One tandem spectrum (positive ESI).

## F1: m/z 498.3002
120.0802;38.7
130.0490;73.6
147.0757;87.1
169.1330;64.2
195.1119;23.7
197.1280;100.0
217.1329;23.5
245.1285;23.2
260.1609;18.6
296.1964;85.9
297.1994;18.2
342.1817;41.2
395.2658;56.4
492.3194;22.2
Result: Unassigned. Retention time: 4.2 min.

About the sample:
Organism: Mus musculus
Instrument: impact
Method: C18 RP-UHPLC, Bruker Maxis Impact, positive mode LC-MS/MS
